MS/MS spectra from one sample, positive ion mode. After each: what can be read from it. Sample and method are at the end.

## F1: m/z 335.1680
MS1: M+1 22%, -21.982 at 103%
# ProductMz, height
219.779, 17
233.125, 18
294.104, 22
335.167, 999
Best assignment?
Ion formula C14H24N4NaO4+; adduct and structure open. Another ion of the same compound would help confirm this. RT = 3.0 min Energy setting: 35.

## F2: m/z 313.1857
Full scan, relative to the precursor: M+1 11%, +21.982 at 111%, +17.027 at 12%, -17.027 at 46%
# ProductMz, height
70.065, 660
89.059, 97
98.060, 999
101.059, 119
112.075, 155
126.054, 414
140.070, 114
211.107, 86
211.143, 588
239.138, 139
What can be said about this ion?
Likely formula C14H24N4O4 ([M+H]+, ion C14H25N4O4+). Class: Carboxylic acids and derivatives. RT = 3.0 min Energy setting: 35.
Possible structures for C14H24N4O4 [M+H]+ (probability): CC(C)CC(NC(=O)C1CCCN1C=O)C(=O)NCC(N)=O: 12%; CCC(C)C(NC(=O)C1CCCN1C=O)C(=O)NCC(N)=O (in silico): 4%; something else: 84%
Assigned peaks: 70.065: C4H8N+; 98.060: C5H8NO+; 101.059: C5H9O2+; 112.075: C6H10NO+; 126.054: C6H8NO2+; 140.070: C7H10NO2+; 211.107: C10H15N2O3+; 211.143: C11H19N2O2+; 239.138: C12H19N2O3+ (loss of C2H6N2O)

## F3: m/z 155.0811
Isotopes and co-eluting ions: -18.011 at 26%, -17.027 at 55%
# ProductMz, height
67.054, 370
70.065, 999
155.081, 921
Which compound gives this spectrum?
Likely formula C7H10N2O2 ([M+H]+, ion C7H11N2O2+). This scan alone may not settle the call. RT = 3.0 min Energy setting: 35.
Possible structures for C7H10N2O2 [M+H]+ (probability): Cyclo-prolylglycine, O=C1NCC(=O)N2CCCC12: 10%; something else: 90%
Assigned peaks: 67.054: C5H7+ (loss of C2H4N2O2); 70.065: C4H8N+ (loss of C3H3NO2); 155.081: C7H11N2O2+ precursor

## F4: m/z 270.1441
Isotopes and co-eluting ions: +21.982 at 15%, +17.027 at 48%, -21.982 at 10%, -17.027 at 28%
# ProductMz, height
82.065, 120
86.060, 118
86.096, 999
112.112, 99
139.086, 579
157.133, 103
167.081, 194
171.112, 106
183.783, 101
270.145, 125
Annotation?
Best ion formula, uncertain: C12H20N3O4+. RT = 3.0 min Energy setting: 35.
Assigned peaks: 82.065: C5H8N+; 86.060: C4H8NO+; 86.096: C5H12N+; 112.112: C7H14N+; 139.086: C7H11N2O+; 157.133: C8H17N2O+; 167.081: C8H11N2O2+; 171.112: C8H15N2O2+ (loss of C4H5NO2); 270.145: C12H20N3O4+ precursor

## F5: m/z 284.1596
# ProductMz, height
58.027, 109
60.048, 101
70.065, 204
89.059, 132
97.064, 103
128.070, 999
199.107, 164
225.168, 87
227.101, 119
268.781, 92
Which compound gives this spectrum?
Best ion formula, uncertain: C13H22N3O4+. This scan alone may not settle the call. The spectrum may be mixed. RT = 3.0 min Energy setting: 35.
Assigned peaks: 70.065: C4H8N+; 89.059: C4H9O2+; 97.064: C6H9O+; 128.070: C6H10NO2+; 199.107: C9H15N2O3+ (loss of C4H7NO); 227.101: C10H15N2O4+ (loss of C3H7N)

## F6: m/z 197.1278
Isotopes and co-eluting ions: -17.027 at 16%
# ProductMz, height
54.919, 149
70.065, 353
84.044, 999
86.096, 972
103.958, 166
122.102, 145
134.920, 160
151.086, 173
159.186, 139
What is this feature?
Tentatively Fasoracetam, O=C1CCC(C(=O)N2CCCCC2)N1 or a related isomer (C10H16N2O2, [M+H]+). RT = 3.1 min Energy setting: 35.
Possible structures (probability): Fasoracetam, O=C1CCC(C(=O)N2CCCCC2)N1 as [M+H]+: 33%; 4-amino-5-oxo-5-piperidin-1-ylpentanoic acid, NC(CCC(=O)O)C(=O)N1CCCCC1 as [M+H-H2O]+: 14%; something else: 53%
Assigned peaks: 70.065: C4H8N+; 84.044: C4H6NO+; 86.096: C5H12N+; 151.086: C8H11N2O+ (loss of C2H6O)

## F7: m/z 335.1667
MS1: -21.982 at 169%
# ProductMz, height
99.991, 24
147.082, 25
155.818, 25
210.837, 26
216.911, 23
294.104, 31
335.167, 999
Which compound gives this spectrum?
Best ion formula, uncertain: C14H24N4NaO4+. Another ion of the same compound would help confirm this. RT = 3.1 min Energy setting: 35.

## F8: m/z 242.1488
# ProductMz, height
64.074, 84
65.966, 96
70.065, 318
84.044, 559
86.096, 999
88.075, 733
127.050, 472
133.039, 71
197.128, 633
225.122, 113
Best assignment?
Best ion formula, uncertain: C11H20N3O3+. The spectrum may be mixed. RT = 3.1 min Energy setting: 35.
Possible structures for C11H19N3O3 [M+H]+ (probability): CC(C)CC1NC(=O)C(CCC(N)=O)NC1=O: 39%; something else: 61%
Assigned peaks: 70.065: C4H8N+; 84.044: C4H6NO+; 86.096: C5H12N+; 88.075: C4H10NO+; 127.050: C5H7N2O2+; 133.039: C7H5N2O+; 197.128: C10H17N2O2+ (loss of CH3NO); 225.122: C11H17N2O3+ (loss of NH3)

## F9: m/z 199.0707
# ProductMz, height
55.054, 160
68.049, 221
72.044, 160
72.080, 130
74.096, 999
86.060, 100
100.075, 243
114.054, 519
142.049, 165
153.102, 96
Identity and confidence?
Ion formula C8H11N2O4+; adduct and structure open. This scan alone may not settle the call. The spectrum may be mixed. RT = 3.1 min Energy setting: 35.
Assigned peaks: 55.054: C4H7+; 68.049: C4H6N+; 72.044: C3H6NO+; 86.060: C4H8NO+; 100.075: C5H10NO+ (loss of C3HNO3); 114.054: C5H8NO2+ (loss of C3H3NO2); 142.049: C6H8NO3+ (loss of C2H3NO)

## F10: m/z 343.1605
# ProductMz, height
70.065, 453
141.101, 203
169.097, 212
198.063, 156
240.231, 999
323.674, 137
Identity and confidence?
Best ion formula, uncertain: C14H23N4O6+. This scan alone may not settle the call. The spectrum may be mixed. RT = 3.1 min Energy setting: 35.

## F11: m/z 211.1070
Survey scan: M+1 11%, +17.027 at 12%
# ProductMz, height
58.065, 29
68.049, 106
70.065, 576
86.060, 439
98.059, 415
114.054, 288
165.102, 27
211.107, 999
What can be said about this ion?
Tentatively Cyclic-Pro-hyp, O=C1C2CC(O)CN2C(=O)C2CCCN12 or a related isomer (C10H14N2O3, [M+H]+). RT = 3.1 min Energy setting: 35.
Possible structures for C10H14N2O3 [M+H]+ (probability): Cyclic-Pro-hyp, O=C1C2CC(O)CN2C(=O)C2CCCN12: 60%; something else: 40%
Assigned peaks: 58.065: C3H8N+; 68.049: C4H6N+; 70.065: C4H8N+; 86.060: C4H8NO+; 98.059: C5H8NO+; 114.054: C5H8NO2+ (loss of C5H7NO); 165.102: C9H13N2O+ (loss of CH2O2); 211.107: C10H15N2O3+ precursor

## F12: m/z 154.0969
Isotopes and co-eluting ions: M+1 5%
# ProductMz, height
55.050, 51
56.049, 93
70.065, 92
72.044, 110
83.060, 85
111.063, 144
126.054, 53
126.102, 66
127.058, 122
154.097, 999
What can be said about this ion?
Best ion formula, uncertain: C7H12N3O+. RT = 3.1 min Energy setting: 35.
Possible structures for C7H11N3O [M+H]+ (probability): 1,4,6,7,8,9a-hexahydropyrazino[1,2-a]pyrazin-9-one, O=C1NCCN2CC=NCC12: 13%; something else: 87%
Assigned peaks: 56.049: C3H6N+ (loss of C4H6N2O); 70.065: C4H8N+ (loss of C3H4N2O); 72.044: C3H6NO+ (loss of C4H6N2); 83.060: C4H7N2+ (loss of C3H5NO); 126.102: C6H12N3+ (loss of CO); 154.097: C7H12N3O+ precursor

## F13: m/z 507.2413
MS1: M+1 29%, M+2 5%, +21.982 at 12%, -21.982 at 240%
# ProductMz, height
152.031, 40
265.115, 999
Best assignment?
Best ion formula, uncertain: C22H36N4NaO8+. RT = 3.1 min Energy setting: 35.
Assigned peaks: 152.031: C5H7NNaO3+; 265.115: C11H18N2NaO4+

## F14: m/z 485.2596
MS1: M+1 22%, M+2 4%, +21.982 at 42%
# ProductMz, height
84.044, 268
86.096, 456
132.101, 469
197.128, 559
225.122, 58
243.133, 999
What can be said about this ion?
Best ion formula, uncertain: C22H37N4O8+. RT = 3.1 min Energy setting: 35.
Assigned peaks: 84.044: C4H6NO+; 86.096: C5H12N+; 132.101: C6H14NO2+; 197.128: C10H17N2O2+; 225.122: C11H17N2O3+; 243.133: C11H19N2O4+

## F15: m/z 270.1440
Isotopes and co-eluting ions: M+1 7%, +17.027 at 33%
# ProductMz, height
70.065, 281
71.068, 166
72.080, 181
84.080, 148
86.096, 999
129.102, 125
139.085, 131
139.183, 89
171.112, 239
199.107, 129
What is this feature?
Best ion formula, uncertain: C12H20N3O4+. RT = 3.2 min Energy setting: 35.
Assigned peaks: 70.065: C4H8N+; 72.080: C4H10N+; 84.080: C5H10N+; 86.096: C5H12N+; 129.102: C6H13N2O+; 139.085: C7H11N2O+; 171.112: C8H15N2O2+ (loss of C4H5NO2); 199.107: C9H15N2O3+ (loss of C3H5NO)

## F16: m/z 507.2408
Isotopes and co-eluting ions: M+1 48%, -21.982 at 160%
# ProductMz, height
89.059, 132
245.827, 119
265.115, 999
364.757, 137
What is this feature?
Best ion formula, uncertain: C22H36N4NaO8+. This scan alone may not settle the call. RT = 3.2 min Energy setting: 35.
Assigned peaks: 89.059: C4H9O2+; 265.115: C11H18N2NaO4+

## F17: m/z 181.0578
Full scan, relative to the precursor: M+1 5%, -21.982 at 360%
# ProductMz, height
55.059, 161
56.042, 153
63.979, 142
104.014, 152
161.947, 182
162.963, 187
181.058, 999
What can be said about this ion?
Ion formula C6H10N2NaO3+; adduct and structure open. Another ion of the same compound would help confirm this. RT = 3.2 min Energy setting: 35.

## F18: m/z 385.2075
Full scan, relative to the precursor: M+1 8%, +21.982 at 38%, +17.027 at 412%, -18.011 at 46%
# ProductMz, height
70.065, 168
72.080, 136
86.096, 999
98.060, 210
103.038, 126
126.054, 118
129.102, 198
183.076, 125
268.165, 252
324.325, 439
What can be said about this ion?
Likely formula C17H28N4O6 ([M+H]+, ion C17H29N4O6+). Another ion of the same compound would help confirm this. RT = 3.2 min Energy setting: 35.
Assigned peaks: 70.065: C4H8N+; 72.080: C4H10N+; 86.096: C5H12N+; 98.060: C5H8NO+; 103.038: C4H7O3+; 126.054: C6H8NO2+; 129.102: C6H13N2O+; 183.076: C8H11N2O3+; 268.165: C13H22N3O3+

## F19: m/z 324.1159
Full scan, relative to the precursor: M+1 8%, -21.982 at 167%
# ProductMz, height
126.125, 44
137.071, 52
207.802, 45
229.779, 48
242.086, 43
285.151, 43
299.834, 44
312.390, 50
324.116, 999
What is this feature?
Ion formula C12H19N3NaO6+; adduct and structure open. Another ion of the same compound would help confirm this. RT = 3.2 min Energy setting: 35.

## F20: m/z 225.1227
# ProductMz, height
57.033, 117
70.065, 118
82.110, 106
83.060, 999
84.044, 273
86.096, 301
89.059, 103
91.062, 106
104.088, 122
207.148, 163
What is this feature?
Best ion formula, uncertain: C11H17N2O3+. The spectrum may be mixed. RT = 3.2 min Energy setting: 35.
Assigned peaks: 57.033: C3H5O+; 70.065: C4H8N+; 83.060: C4H7N2+; 84.044: C4H6NO+; 86.096: C5H12N+

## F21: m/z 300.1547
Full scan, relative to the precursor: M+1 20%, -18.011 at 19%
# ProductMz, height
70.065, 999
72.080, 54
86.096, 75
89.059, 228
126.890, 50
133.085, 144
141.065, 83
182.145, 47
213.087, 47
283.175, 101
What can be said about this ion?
Likely formula C13H21N3O5 ([M+H]+, ion C13H22N3O5+). RT = 3.2 min Energy setting: 35.
Assigned peaks: 70.065: C4H8N+; 72.080: C4H10N+; 86.096: C5H12N+; 89.059: C4H9O2+; 133.085: C6H13O3+; 141.065: C6H9N2O2+

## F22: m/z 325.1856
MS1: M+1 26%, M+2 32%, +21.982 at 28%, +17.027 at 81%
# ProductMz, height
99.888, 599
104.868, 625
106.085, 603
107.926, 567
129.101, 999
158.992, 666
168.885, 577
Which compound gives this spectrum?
Ion formula C15H25N4O4+; adduct and structure open. This scan alone may not settle the call. RT = 3.2 min Energy setting: 35.

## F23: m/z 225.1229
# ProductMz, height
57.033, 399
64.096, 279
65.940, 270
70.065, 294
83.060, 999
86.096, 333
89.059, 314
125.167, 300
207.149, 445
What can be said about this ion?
Ion formula C11H17N2O3+; adduct and structure open. This scan alone may not settle the call. The spectrum may be mixed. RT = 3.3 min Energy setting: 35.
Assigned peaks: 57.033: C3H5O+; 70.065: C4H8N+; 83.060: C4H7N2+; 86.096: C5H12N+

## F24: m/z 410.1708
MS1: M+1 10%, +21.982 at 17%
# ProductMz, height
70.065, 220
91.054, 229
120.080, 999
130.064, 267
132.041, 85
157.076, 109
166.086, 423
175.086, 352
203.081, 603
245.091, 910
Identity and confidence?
Likely formula C22H23N3O5 ([M+H]+, ion C22H24N3O5+). RT = 3.3 min Energy setting: 35.
Possible structures for C22H23N3O5 [M+H]+ (probability): O=C(CC1NC(=O)C(Cc2ccccc2)NC1=O)NC(Cc1ccccc1)C(=O)O (in silico): 17%; something else: 83%
Assigned peaks: 70.065: C4H8N+; 91.054: C7H7+; 120.080: C8H10N+; 130.064: C9H8N+; 132.041: C3H6N3O3+; 157.076: C10H9N2+; 166.086: C9H12NO2+; 175.086: C10H11N2O+; 203.081: C11H11N2O2+; 245.091: C13H13N2O3+

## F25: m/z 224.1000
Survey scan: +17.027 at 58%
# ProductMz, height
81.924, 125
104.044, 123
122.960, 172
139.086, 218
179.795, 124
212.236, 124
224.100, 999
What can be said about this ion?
Best ion formula, uncertain: C8H15N3NaO3+. Another ion of the same compound would help confirm this. RT = 3.3 min Energy setting: 35.

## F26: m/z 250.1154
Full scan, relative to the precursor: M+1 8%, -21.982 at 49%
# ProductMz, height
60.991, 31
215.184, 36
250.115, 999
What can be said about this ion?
Ion formula C10H17N3NaO3+; adduct and structure open. Another ion of the same compound would help confirm this. RT = 3.3 min Energy setting: 35.

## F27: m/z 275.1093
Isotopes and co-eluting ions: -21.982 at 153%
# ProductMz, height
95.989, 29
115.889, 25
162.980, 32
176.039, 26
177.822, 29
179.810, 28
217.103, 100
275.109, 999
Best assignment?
Best ion formula, uncertain: C10H20NaO7+. This scan alone may not settle the call. RT = 3.3 min Energy setting: 35.

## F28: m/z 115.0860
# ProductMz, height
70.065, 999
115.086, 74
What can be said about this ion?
Likely formula C5H10N2O ([M+H]+, ion C5H11N2O+). RT = 3.3 min Energy setting: 35.
Possible structures for C5H10N2O [M+H]+ (probability): prolinamide, NC(=O)C1CCCN1: 15%; something else: 85%
Assigned peaks: 70.065: C4H8N+ (loss of CH3NO); 115.086: C5H11N2O+ precursor

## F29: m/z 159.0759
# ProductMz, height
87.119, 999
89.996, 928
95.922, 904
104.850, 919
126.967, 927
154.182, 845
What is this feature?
Best ion formula, uncertain: C6H11N2O3+. Much of the strong signal is not assigned to this ion. RT = 3.3 min Energy setting: 35.

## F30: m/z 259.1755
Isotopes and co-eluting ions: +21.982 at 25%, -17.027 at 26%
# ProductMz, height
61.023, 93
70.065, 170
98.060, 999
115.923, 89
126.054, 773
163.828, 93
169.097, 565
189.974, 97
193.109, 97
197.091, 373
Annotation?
Best ion formula, uncertain: C11H23N4O3+. RT = 3.3 min Energy setting: 35.
Assigned peaks: 70.065: C4H8N+; 98.060: C5H8NO+; 126.054: C6H8NO2+; 169.097: C8H13N2O2+ (loss of C3H10N2O)

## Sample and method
Organism: Homo sapiens
Mass spectrometer: Obitrap ID-X Tribrid
Time: 2-10 days (fresh, pre-placement)
Method: HILIC, positive ESI, metabolomics
Clinical group: deceased body donor
Material: tibial bone
Decomposition stage: Fresh
Title: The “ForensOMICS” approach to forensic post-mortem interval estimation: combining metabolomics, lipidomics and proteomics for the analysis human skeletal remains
